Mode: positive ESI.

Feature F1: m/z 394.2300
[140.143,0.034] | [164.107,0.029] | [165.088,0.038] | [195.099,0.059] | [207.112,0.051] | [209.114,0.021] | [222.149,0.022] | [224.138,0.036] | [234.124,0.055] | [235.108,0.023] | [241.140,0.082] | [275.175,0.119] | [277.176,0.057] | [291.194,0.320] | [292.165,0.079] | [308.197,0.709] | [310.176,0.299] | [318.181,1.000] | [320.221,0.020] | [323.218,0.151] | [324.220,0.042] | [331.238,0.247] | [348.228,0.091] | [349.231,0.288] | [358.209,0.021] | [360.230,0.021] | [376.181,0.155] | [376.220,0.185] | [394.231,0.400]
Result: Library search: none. Formula candidates: C18H33N3NaO5+ 0.11. Precursor loses H2O to 376.220. Retention time: 6.9 min.

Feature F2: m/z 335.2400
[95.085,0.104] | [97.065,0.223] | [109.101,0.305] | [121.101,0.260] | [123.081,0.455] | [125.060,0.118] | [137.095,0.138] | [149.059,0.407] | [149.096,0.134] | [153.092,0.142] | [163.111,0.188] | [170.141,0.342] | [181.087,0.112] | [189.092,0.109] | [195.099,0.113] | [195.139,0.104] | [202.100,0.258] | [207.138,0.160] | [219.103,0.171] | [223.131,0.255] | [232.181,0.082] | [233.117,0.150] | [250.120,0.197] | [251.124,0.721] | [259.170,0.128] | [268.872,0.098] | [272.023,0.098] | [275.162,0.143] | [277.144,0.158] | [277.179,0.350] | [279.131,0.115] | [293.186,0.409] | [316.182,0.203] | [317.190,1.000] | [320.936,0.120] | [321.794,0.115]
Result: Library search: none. No formula scored well. Fragments with one fitting formula: 121.101 C9H13+, 109.101 C8H13+, 95.085 C7H11+. Retention time: 6.7 min.

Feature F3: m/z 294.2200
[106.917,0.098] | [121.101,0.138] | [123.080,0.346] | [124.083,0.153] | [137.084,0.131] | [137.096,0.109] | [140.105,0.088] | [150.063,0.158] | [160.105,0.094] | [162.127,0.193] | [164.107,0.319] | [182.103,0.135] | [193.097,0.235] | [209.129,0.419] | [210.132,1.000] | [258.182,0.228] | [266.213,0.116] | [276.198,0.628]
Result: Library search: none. No formula scored well. Fragments with one fitting formula: 162.127 C11H16N+, 121.101 C9H13+. Retention time: 6.8 min.

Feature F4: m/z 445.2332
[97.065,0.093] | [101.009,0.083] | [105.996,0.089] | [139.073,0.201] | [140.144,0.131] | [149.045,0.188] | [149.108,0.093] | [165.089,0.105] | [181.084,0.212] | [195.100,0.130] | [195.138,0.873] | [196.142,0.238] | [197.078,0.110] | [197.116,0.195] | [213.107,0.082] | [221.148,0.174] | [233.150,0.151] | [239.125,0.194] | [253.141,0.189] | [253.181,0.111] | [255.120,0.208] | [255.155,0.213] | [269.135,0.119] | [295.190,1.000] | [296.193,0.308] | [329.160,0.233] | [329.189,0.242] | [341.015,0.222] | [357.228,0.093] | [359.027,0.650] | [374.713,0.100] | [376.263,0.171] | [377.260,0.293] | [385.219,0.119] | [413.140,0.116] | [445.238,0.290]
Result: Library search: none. No formula scored well. Fragments with one fitting formula: 140.144 C9H18N+, 97.065 C6H9O+. Retention time: 6.8 min.

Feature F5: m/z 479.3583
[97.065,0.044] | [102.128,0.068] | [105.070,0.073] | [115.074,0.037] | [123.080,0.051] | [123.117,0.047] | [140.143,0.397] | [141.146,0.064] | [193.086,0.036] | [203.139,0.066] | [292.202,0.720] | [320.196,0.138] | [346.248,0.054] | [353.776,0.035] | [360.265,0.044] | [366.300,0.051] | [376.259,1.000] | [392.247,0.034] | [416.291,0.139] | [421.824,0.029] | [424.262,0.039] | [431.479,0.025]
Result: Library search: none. Formula candidates: C26H47N4O4+ 0.08. Fragments with one fitting formula: 140.143 C9H18N+, 105.070 C8H9+, 102.128 C6H16N+. Retention time: 6.8 min.

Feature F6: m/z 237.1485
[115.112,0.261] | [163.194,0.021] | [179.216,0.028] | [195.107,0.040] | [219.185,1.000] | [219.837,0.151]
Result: The ion is C14H21O3+. A better scan would help confirm this. Some main peaks are unassigned, so the spectrum may be mixed. Retention time: 6.9 min.

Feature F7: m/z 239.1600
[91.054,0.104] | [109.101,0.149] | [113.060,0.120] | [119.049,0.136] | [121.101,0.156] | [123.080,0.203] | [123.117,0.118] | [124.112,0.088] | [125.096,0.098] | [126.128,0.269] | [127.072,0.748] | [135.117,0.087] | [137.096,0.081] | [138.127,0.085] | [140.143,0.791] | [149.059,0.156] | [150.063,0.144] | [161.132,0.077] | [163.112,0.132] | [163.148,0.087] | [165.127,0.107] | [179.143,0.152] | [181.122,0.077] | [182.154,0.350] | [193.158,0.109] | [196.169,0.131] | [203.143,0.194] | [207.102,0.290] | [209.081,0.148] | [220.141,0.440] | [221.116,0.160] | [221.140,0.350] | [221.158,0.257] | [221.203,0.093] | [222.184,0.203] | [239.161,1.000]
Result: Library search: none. No formula scored well. Fragments with one fitting formula: 135.117 C10H15+. Retention time: 6.8 min.

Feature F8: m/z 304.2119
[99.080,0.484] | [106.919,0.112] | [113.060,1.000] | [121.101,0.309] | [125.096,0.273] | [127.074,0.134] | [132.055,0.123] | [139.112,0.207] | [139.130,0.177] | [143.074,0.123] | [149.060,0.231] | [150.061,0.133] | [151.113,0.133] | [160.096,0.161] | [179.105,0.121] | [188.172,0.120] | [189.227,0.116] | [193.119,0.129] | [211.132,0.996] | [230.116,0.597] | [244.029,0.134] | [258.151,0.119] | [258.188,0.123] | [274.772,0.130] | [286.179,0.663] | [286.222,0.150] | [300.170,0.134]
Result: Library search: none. No formula scored well. Fragments with one fitting formula: 132.055 C7H6N3+. Retention time: 6.7 min.

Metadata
Organism or sample type: Homo sapiens
Instrument: LTQ Orbitrap Velos
Preparation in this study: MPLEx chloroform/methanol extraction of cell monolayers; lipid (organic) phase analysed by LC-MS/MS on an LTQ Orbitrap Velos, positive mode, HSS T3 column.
Sample: material: primary human airway epithelial cells; time: 48 h; method: lipidomics LC-MS/MS positive mode, HSS T3 column, LTQ Orbitrap Velos; treatment: mock infection
Data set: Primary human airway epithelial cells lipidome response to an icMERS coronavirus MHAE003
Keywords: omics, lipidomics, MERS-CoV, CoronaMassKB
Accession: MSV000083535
